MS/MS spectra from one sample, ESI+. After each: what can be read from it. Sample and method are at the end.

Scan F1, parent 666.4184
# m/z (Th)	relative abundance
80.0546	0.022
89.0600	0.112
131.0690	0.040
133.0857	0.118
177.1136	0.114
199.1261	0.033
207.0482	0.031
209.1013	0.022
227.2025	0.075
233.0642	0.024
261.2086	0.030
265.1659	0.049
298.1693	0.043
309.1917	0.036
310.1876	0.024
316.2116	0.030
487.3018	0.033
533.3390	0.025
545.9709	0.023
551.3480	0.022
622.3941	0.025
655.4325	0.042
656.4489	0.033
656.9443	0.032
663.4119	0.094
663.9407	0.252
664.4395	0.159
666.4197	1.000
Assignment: Small ions: 133.0857 C6H13O3+, 89.0600 C4H9O2+. RT = 360 s

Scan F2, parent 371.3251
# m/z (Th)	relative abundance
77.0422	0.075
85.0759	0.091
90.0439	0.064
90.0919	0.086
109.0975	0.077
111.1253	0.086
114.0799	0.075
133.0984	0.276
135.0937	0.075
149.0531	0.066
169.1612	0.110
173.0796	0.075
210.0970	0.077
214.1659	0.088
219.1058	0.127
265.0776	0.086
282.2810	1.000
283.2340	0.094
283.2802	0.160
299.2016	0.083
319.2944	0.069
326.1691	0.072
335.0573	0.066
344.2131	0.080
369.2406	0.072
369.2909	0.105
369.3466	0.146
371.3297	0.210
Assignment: Small ions: 90.0919 C4H12NO+, 85.0759 C4H9N2+. RT = 351 s

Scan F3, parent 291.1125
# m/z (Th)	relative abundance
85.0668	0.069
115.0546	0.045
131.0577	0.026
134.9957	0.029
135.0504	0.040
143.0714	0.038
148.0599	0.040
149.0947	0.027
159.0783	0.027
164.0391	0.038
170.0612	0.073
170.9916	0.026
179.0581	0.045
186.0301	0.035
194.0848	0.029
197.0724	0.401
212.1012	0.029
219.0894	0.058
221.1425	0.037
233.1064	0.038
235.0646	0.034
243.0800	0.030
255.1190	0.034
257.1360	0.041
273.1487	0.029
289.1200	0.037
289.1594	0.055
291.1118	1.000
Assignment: Ion formula probably C18H15N2O2+. RT = 146 s

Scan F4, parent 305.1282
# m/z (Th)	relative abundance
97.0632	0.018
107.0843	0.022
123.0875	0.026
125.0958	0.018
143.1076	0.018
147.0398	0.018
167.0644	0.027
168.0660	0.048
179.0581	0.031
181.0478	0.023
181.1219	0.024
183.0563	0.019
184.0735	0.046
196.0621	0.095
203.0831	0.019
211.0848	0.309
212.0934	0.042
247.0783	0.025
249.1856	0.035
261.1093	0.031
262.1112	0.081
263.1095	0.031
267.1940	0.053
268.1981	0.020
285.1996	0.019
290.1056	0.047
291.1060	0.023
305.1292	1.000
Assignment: Ion C19H17N2O2+, likely [M+H]+ of C19H16N2O2; structure open. RT = 186 s

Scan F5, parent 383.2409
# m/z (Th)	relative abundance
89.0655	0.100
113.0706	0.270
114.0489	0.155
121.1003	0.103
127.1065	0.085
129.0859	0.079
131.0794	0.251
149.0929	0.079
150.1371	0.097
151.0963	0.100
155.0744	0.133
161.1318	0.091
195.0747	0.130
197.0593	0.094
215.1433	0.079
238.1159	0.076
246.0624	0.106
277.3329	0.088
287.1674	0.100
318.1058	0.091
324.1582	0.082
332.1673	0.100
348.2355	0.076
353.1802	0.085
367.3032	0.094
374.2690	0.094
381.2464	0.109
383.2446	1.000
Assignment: Small ions: 161.1318 C12H17+, 121.1003 C9H13+, 113.0706 C5H9N2O+. RT = 315 s

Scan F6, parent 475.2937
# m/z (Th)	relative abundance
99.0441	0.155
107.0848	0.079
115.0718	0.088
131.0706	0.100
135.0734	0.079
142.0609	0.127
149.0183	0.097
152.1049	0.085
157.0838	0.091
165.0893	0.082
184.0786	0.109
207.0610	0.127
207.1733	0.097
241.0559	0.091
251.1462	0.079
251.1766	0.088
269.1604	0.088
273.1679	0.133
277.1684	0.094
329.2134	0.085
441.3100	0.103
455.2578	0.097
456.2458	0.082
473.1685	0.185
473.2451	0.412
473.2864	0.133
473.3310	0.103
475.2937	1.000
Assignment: Small ions: 142.0609 C5H8N3O2+, 131.0706 C6H11O3+, 107.0848 C8H11+, 99.0441 C5H7O2+. RT = 288 s

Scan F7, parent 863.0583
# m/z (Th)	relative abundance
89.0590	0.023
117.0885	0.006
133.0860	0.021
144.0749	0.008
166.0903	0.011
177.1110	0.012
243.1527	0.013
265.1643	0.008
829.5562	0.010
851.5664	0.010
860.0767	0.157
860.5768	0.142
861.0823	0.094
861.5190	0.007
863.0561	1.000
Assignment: Small ions: 133.0860 C6H13O3+, 89.0590 C4H9O2+. RT = 468 s

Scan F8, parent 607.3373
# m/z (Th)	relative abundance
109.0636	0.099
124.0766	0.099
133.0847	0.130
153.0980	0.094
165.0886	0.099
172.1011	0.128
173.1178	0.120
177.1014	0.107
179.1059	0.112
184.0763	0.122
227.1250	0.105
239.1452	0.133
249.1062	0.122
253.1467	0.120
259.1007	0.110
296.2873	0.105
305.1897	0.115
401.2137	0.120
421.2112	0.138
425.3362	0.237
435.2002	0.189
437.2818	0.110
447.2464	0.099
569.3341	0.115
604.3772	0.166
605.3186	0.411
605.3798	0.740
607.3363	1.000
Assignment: Small ions: 173.1178 C9H17O3+. RT = 317 s

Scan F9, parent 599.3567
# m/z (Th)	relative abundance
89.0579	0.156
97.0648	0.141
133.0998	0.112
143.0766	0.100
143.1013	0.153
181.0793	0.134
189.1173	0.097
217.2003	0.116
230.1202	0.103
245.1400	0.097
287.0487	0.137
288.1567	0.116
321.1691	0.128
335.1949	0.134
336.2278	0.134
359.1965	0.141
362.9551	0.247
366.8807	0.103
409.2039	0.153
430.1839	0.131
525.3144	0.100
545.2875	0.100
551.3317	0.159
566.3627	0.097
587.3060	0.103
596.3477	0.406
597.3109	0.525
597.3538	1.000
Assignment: Small ions: 97.0648 C6H9O+. RT = 280 s

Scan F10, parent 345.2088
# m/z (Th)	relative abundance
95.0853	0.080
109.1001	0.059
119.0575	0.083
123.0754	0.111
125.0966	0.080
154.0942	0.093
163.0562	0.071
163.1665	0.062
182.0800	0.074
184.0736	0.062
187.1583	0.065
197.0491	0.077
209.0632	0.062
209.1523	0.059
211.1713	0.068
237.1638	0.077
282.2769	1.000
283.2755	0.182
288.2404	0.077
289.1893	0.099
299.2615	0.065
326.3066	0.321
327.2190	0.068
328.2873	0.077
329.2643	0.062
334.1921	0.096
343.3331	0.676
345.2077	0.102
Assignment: Small ions: 125.0966 C8H13O+, 95.0853 C7H11+. RT = 335 s

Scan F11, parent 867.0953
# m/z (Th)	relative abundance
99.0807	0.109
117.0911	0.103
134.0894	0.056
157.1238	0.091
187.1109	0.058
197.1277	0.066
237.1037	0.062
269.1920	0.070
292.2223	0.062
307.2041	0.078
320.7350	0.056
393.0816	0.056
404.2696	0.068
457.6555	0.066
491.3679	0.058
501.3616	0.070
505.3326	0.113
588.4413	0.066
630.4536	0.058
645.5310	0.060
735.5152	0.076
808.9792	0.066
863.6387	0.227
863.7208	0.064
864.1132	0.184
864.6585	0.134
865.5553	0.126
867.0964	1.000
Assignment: Small ions: 117.0911 C6H13O2+, 99.0807 C6H11O+. RT = 515 s
